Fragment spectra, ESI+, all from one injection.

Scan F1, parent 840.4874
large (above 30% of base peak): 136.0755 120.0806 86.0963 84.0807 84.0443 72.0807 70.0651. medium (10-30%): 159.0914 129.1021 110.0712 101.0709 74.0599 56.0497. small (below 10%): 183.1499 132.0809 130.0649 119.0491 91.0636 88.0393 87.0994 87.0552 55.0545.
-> Low-mass fragments fit 159.0914 C10H11N2+, 136.0755 C8H10NO+, 132.0809 C9H10N+, 130.0649 C9H8N+, 129.1021 C6H13N2O+, 120.0806 C8H10N+, 110.0712 C5H8N3+, 101.0709 C4H9N2O+, 88.0393 C3H6NO2+, 87.0552 C3H7N2O+, 86.0963 C5H12N+, 84.0807 C5H10N+, 84.0443 C4H6NO+, 74.0599 C3H8NO+, 72.0807 C4H10N+, 70.0651 C4H8N+, 56.0497 C3H6N+, 55.0545 C4H7+. No formula scored well. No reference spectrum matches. Elutes at 5.6 min.

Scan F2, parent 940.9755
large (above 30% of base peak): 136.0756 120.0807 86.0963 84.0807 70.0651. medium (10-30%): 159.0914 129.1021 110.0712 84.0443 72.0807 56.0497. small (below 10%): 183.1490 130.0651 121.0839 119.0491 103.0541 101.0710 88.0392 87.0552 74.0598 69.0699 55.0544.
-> Low-mass fragments fit 159.0914 C10H11N2+, 136.0756 C8H10NO+, 130.0651 C9H8N+, 129.1021 C6H13N2O+, 120.0807 C8H10N+, 110.0712 C5H8N3+, 103.0541 C8H7+, 101.0710 C4H9N2O+, 87.0552 C3H7N2O+, 86.0963 C5H12N+, 84.0807 C5H10N+, 84.0443 C4H6NO+, 74.0598 C3H8NO+, 72.0807 C4H10N+, 70.0651 C4H8N+, 69.0699 C5H9+, 56.0497 C3H6N+, 55.0544 C4H7+. No formula scored well. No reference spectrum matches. Elutes at 5.6 min.

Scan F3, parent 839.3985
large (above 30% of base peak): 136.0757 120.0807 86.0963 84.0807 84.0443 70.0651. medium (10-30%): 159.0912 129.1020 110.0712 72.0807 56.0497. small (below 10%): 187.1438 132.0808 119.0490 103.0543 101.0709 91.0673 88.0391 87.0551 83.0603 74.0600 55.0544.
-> Low-mass fragments fit 159.0912 C10H11N2+, 136.0757 C8H10NO+, 132.0808 C9H10N+, 129.1020 C6H13N2O+, 120.0807 C8H10N+, 110.0712 C5H8N3+, 103.0543 C8H7+, 101.0709 C4H9N2O+, 88.0391 C3H6NO2+, 87.0551 C3H7N2O+, 86.0963 C5H12N+, 84.0807 C5H10N+, 84.0443 C4H6NO+, 83.0603 C4H7N2+, 74.0600 C3H8NO+, 72.0807 C4H10N+, 70.0651 C4H8N+, 56.0497 C3H6N+, 55.0544 C4H7+. No formula scored well. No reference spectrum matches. Elutes at 5.6 min.

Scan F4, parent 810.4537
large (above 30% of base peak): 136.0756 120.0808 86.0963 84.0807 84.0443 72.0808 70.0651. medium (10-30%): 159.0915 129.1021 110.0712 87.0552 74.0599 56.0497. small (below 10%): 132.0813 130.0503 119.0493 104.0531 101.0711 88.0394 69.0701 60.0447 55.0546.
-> Low-mass fragments fit 159.0915 C10H11N2+, 136.0756 C8H10NO+, 129.1021 C6H13N2O+, 120.0808 C8H10N+, 110.0712 C5H8N3+, 101.0711 C4H9N2O+, 88.0394 C3H6NO2+, 87.0552 C3H7N2O+, 86.0963 C5H12N+, 84.0807 C5H10N+, 84.0443 C4H6NO+, 74.0599 C3H8NO+, 72.0808 C4H10N+, 70.0651 C4H8N+, 69.0701 C5H9+, 60.0447 C2H6NO+, 56.0497 C3H6N+, 55.0546 C4H7+. No formula scored well. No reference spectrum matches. Elutes at 5.6 min.

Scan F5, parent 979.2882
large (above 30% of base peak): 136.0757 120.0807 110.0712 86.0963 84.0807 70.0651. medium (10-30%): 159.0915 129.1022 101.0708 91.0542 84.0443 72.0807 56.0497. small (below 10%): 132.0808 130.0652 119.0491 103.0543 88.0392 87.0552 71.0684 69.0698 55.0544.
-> Low-mass fragments fit 159.0915 C10H11N2+, 136.0757 C8H10NO+, 132.0808 C9H10N+, 130.0652 C9H8N+, 129.1022 C6H13N2O+, 120.0807 C8H10N+, 110.0712 C5H8N3+, 101.0708 C4H9N2O+, 91.0542 C7H7+, 88.0392 C3H6NO2+, 87.0552 C3H7N2O+, 86.0963 C5H12N+, 84.0807 C5H10N+, 84.0443 C4H6NO+, 72.0807 C4H10N+, 70.0651 C4H8N+, 69.0698 C5H9+, 56.0497 C3H6N+, 55.0544 C4H7+. No formula scored well. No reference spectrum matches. Elutes at 5.6 min.

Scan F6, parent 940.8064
large (above 30% of base peak): 136.0756 [C8H10NO+] 129.1021 [C6H13N2O+] 120.0807 [C8H10N+] 86.0963 [C5H12N+] 84.0807 [C5H10N+] 84.0443 [C4H6NO+] 70.0651 [C4H8N+]. medium (10-30%): 159.0913 [C10H11N2+] 110.0712 [C5H8N3+] 72.0807 [C4H10N+] 56.0496 [C3H6N+]. small (below 10%): 187.1435 [C9H19N2O2+] 132.0806 [C9H10N+] 130.0650 [C9H8N+] 103.0541 [C8H7+] 101.0710 [C4H9N2O+] 88.0392 [C3H6NO2+] 87.0552 [C3H7N2O+] 83.0602 [C4H7N2+] 74.0598 [C3H8NO+] 69.0700 [C5H9+] 55.0544 [C4H7+].
-> Ion formula probably C58H106N3O6+. Another ion of the same compound would help confirm this. Elutes at 5.6 min.

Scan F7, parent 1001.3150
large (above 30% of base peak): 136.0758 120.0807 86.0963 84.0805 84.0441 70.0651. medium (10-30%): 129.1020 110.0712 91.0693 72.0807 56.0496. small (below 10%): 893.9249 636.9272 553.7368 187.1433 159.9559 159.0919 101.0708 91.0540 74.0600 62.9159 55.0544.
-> Low-mass fragments fit 159.0919 C10H11N2+, 136.0758 C8H10NO+, 129.1020 C6H13N2O+, 120.0807 C8H10N+, 110.0712 C5H8N3+, 101.0708 C4H9N2O+, 91.0540 C7H7+, 86.0963 C5H12N+, 84.0805 C5H10N+, 84.0441 C4H6NO+, 74.0600 C3H8NO+, 72.0807 C4H10N+, 70.0651 C4H8N+, 56.0496 C3H6N+, 55.0544 C4H7+. No formula scored well. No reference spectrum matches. Elutes at 5.6 min.

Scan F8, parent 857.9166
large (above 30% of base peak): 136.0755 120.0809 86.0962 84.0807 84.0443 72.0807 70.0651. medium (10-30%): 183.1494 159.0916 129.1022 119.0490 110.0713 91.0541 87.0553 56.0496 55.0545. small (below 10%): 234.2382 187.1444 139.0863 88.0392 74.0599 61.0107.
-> Low-mass fragments fit 159.0916 C10H11N2+, 139.0863 C7H11N2O+, 136.0755 C8H10NO+, 129.1022 C6H13N2O+, 120.0809 C8H10N+, 110.0713 C5H8N3+, 91.0541 C7H7+, 88.0392 C3H6NO2+, 87.0553 C3H7N2O+, 86.0962 C5H12N+, 84.0807 C5H10N+, 84.0443 C4H6NO+, 74.0599 C3H8NO+, 72.0807 C4H10N+, 70.0651 C4H8N+, 56.0496 C3H6N+, 55.0545 C4H7+. No formula scored well. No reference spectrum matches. Elutes at 5.6 min.

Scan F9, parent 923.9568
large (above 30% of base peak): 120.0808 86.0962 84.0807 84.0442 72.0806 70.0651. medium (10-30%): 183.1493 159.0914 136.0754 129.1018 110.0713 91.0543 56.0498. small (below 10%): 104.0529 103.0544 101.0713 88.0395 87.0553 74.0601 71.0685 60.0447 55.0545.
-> Low-mass fragments fit 159.0914 C10H11N2+, 136.0754 C8H10NO+, 129.1018 C6H13N2O+, 120.0808 C8H10N+, 110.0713 C5H8N3+, 103.0544 C8H7+, 101.0713 C4H9N2O+, 91.0543 C7H7+, 88.0395 C3H6NO2+, 87.0553 C3H7N2O+, 86.0962 C5H12N+, 84.0807 C5H10N+, 84.0442 C4H6NO+, 74.0601 C3H8NO+, 72.0806 C4H10N+, 70.0651 C4H8N+, 60.0447 C2H6NO+, 56.0498 C3H6N+, 55.0545 C4H7+. No formula scored well. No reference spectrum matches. Elutes at 5.7 min.

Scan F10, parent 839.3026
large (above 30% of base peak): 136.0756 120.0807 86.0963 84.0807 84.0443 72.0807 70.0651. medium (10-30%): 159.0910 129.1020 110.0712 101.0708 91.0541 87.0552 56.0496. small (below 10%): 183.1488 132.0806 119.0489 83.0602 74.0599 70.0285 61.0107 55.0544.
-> Low-mass fragments fit 159.0910 C10H11N2+, 136.0756 C8H10NO+, 132.0806 C9H10N+, 129.1020 C6H13N2O+, 120.0807 C8H10N+, 110.0712 C5H8N3+, 101.0708 C4H9N2O+, 91.0541 C7H7+, 87.0552 C3H7N2O+, 86.0963 C5H12N+, 84.0807 C5H10N+, 84.0443 C4H6NO+, 83.0602 C4H7N2+, 74.0599 C3H8NO+, 72.0807 C4H10N+, 70.0651 C4H8N+, 70.0285 C3H4NO+, 56.0496 C3H6N+, 55.0544 C4H7+. No formula scored well. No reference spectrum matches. Elutes at 5.7 min.

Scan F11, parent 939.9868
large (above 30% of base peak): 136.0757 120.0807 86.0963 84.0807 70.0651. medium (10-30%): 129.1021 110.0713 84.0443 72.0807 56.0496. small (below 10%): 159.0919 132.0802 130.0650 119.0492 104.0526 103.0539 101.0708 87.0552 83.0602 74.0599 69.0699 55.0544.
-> Low-mass fragments fit 159.0919 C10H11N2+, 136.0757 C8H10NO+, 132.0802 C9H10N+, 129.1021 C6H13N2O+, 120.0807 C8H10N+, 110.0713 C5H8N3+, 101.0708 C4H9N2O+, 87.0552 C3H7N2O+, 86.0963 C5H12N+, 84.0807 C5H10N+, 84.0443 C4H6NO+, 74.0599 C3H8NO+, 72.0807 C4H10N+, 70.0651 C4H8N+, 69.0699 C5H9+, 56.0496 C3H6N+, 55.0544 C4H7+. No formula scored well. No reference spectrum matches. Elutes at 5.7 min.

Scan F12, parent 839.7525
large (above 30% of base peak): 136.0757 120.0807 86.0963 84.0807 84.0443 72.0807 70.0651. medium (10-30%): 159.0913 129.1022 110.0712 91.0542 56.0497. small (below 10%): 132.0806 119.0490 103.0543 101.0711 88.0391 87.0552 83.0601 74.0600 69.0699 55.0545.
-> Low-mass fragments fit 159.0913 C10H11N2+, 136.0757 C8H10NO+, 132.0806 C9H10N+, 129.1022 C6H13N2O+, 120.0807 C8H10N+, 110.0712 C5H8N3+, 103.0543 C8H7+, 101.0711 C4H9N2O+, 91.0542 C7H7+, 88.0391 C3H6NO2+, 87.0552 C3H7N2O+, 86.0963 C5H12N+, 84.0807 C5H10N+, 84.0443 C4H6NO+, 83.0601 C4H7N2+, 74.0600 C3H8NO+, 72.0807 C4H10N+, 70.0651 C4H8N+, 69.0699 C5H9+, 56.0497 C3H6N+, 55.0545 C4H7+. No formula scored well. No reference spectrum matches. Elutes at 5.7 min.

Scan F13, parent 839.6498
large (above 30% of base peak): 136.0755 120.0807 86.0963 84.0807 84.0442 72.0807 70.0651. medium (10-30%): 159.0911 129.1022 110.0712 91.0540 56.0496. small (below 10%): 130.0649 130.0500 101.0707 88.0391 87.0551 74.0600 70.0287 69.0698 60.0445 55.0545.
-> Low-mass fragments fit 159.0911 C10H11N2+, 136.0755 C8H10NO+, 130.0649 C9H8N+, 130.0500 C5H8NO3+, 129.1022 C6H13N2O+, 120.0807 C8H10N+, 110.0712 C5H8N3+, 101.0707 C4H9N2O+, 91.0540 C7H7+, 88.0391 C3H6NO2+, 87.0551 C3H7N2O+, 86.0963 C5H12N+, 84.0807 C5H10N+, 84.0442 C4H6NO+, 74.0600 C3H8NO+, 72.0807 C4H10N+, 70.0651 C4H8N+, 70.0287 C3H4NO+, 69.0698 C5H9+, 60.0445 C2H6NO+, 56.0496 C3H6N+, 55.0545 C4H7+. No formula scored well. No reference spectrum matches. Elutes at 5.7 min.

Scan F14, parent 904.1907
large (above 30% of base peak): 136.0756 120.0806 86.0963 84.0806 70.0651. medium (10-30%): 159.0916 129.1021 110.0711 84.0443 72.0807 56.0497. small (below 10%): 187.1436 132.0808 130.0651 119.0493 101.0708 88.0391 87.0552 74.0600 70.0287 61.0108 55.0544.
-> Low-mass fragments fit 159.0916 C10H11N2+, 136.0756 C8H10NO+, 129.1021 C6H13N2O+, 120.0806 C8H10N+, 110.0711 C5H8N3+, 101.0708 C4H9N2O+, 88.0391 C3H6NO2+, 87.0552 C3H7N2O+, 86.0963 C5H12N+, 84.0806 C5H10N+, 84.0443 C4H6NO+, 74.0600 C3H8NO+, 72.0807 C4H10N+, 70.0651 C4H8N+, 56.0497 C3H6N+, 55.0544 C4H7+. No formula scored well. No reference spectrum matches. Elutes at 5.8 min.

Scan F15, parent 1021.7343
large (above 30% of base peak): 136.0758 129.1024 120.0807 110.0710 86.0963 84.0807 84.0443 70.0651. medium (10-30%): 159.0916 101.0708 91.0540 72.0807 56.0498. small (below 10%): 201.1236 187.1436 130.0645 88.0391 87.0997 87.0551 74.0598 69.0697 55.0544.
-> Low-mass fragments fit 159.0916 C10H11N2+, 136.0758 C8H10NO+, 130.0645 C9H8N+, 129.1024 C6H13N2O+, 120.0807 C8H10N+, 110.0710 C5H8N3+, 101.0708 C4H9N2O+, 91.0540 C7H7+, 88.0391 C3H6NO2+, 87.0551 C3H7N2O+, 86.0963 C5H12N+, 84.0807 C5H10N+, 84.0443 C4H6NO+, 74.0598 C3H8NO+, 72.0807 C4H10N+, 70.0651 C4H8N+, 69.0697 C5H9+, 56.0498 C3H6N+, 55.0544 C4H7+. No formula scored well. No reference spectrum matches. Elutes at 5.9 min.

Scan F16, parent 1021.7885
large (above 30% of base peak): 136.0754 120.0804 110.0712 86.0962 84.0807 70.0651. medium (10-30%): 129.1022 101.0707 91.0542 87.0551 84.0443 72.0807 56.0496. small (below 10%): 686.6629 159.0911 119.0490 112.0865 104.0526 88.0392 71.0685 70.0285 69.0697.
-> Low-mass fragments fit 159.0911 C10H11N2+, 136.0754 C8H10NO+, 129.1022 C6H13N2O+, 120.0804 C8H10N+, 112.0865 C5H10N3+, 110.0712 C5H8N3+, 101.0707 C4H9N2O+, 91.0542 C7H7+, 88.0392 C3H6NO2+, 87.0551 C3H7N2O+, 86.0962 C5H12N+, 84.0807 C5H10N+, 84.0443 C4H6NO+, 72.0807 C4H10N+, 70.0651 C4H8N+, 70.0285 C3H4NO+, 69.0697 C5H9+, 56.0496 C3H6N+. No formula scored well. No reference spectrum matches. Elutes at 6.0 min.

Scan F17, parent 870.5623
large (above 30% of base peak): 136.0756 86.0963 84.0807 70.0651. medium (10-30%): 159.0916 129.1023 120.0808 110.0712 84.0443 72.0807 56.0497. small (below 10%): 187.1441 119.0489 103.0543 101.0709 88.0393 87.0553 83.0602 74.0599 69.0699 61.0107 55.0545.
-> Low-mass fragments fit 159.0916 C10H11N2+, 136.0756 C8H10NO+, 129.1023 C6H13N2O+, 120.0808 C8H10N+, 110.0712 C5H8N3+, 103.0543 C8H7+, 101.0709 C4H9N2O+, 87.0553 C3H7N2O+, 86.0963 C5H12N+, 84.0807 C5H10N+, 84.0443 C4H6NO+, 83.0602 C4H7N2+, 72.0807 C4H10N+, 70.0651 C4H8N+, 69.0699 C5H9+, 56.0497 C3H6N+, 55.0545 C4H7+. No formula scored well. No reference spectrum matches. Elutes at 6.0 min.

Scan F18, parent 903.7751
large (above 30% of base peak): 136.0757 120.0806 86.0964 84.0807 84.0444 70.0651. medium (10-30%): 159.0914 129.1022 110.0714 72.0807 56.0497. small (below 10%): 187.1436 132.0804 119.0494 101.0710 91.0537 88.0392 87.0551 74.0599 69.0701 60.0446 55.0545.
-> Low-mass fragments fit 159.0914 C10H11N2+, 136.0757 C8H10NO+, 132.0804 C9H10N+, 129.1022 C6H13N2O+, 120.0806 C8H10N+, 110.0714 C5H8N3+, 101.0710 C4H9N2O+, 91.0537 C7H7+, 88.0392 C3H6NO2+, 87.0551 C3H7N2O+, 86.0964 C5H12N+, 84.0807 C5H10N+, 84.0444 C4H6NO+, 74.0599 C3H8NO+, 72.0807 C4H10N+, 70.0651 C4H8N+, 69.0701 C5H9+, 60.0446 C2H6NO+, 56.0497 C3H6N+, 55.0545 C4H7+. No formula scored well. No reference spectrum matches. Elutes at 6.0 min.

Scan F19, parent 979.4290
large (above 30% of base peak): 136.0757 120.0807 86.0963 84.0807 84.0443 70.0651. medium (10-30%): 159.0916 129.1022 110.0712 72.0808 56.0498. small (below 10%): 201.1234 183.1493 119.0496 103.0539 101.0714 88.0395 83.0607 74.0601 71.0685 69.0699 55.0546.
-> Low-mass fragments fit 159.0916 C10H11N2+, 136.0757 C8H10NO+, 129.1022 C6H13N2O+, 120.0807 C8H10N+, 110.0712 C5H8N3+, 103.0539 C8H7+, 86.0963 C5H12N+, 84.0807 C5H10N+, 84.0443 C4H6NO+, 72.0808 C4H10N+, 70.0651 C4H8N+, 56.0498 C3H6N+. No formula scored well. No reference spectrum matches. Elutes at 6.1 min.

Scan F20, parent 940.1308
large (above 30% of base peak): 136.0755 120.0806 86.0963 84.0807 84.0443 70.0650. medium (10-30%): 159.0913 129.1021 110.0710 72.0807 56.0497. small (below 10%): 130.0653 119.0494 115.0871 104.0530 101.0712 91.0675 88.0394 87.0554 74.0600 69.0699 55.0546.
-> Low-mass fragments fit 159.0913 C10H11N2+, 136.0755 C8H10NO+, 130.0653 C9H8N+, 129.1021 C6H13N2O+, 120.0806 C8H10N+, 110.0710 C5H8N3+, 101.0712 C4H9N2O+, 88.0394 C3H6NO2+, 87.0554 C3H7N2O+, 86.0963 C5H12N+, 84.0807 C5H10N+, 84.0443 C4H6NO+, 74.0600 C3H8NO+, 72.0807 C4H10N+, 70.0650 C4H8N+, 69.0699 C5H9+, 56.0497 C3H6N+, 55.0546 C4H7+. No formula scored well. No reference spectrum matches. Elutes at 6.1 min.

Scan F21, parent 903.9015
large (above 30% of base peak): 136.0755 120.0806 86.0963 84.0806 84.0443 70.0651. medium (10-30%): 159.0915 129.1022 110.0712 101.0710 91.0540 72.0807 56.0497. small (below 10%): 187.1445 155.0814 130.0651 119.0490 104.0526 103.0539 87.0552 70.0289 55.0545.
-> Low-mass fragments fit 159.0915 C10H11N2+, 155.0814 C7H11N2O2+, 136.0755 C8H10NO+, 130.0651 C9H8N+, 129.1022 C6H13N2O+, 120.0806 C8H10N+, 110.0712 C5H8N3+, 103.0539 C8H7+, 101.0710 C4H9N2O+, 91.0540 C7H7+, 87.0552 C3H7N2O+, 86.0963 C5H12N+, 84.0806 C5H10N+, 84.0443 C4H6NO+, 72.0807 C4H10N+, 70.0651 C4H8N+, 70.0289 C3H4NO+, 56.0497 C3H6N+, 55.0545 C4H7+. No formula scored well. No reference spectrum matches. Elutes at 6.2 min.

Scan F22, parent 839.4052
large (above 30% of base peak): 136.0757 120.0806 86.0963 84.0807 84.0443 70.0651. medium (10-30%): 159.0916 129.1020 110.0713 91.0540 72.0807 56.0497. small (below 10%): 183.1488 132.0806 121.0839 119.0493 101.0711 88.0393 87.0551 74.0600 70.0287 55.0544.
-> Low-mass fragments fit 159.0916 C10H11N2+, 136.0757 C8H10NO+, 132.0806 C9H10N+, 129.1020 C6H13N2O+, 120.0806 C8H10N+, 110.0713 C5H8N3+, 101.0711 C4H9N2O+, 91.0540 C7H7+, 88.0393 C3H6NO2+, 87.0551 C3H7N2O+, 86.0963 C5H12N+, 84.0807 C5H10N+, 84.0443 C4H6NO+, 74.0600 C3H8NO+, 72.0807 C4H10N+, 70.0651 C4H8N+, 70.0287 C3H4NO+, 56.0497 C3H6N+, 55.0544 C4H7+. No formula scored well. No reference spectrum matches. Elutes at 6.2 min.

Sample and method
Organism: Mus musculus
Acquired on: Q Exactive
Preparation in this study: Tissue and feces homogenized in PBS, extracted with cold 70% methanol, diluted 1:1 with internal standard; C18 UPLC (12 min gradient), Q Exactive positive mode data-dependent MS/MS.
Genotype: wild type
Material: liver
Extract: 70% methanol
Dataset: BAAT knockout mouse metabolome
Accession: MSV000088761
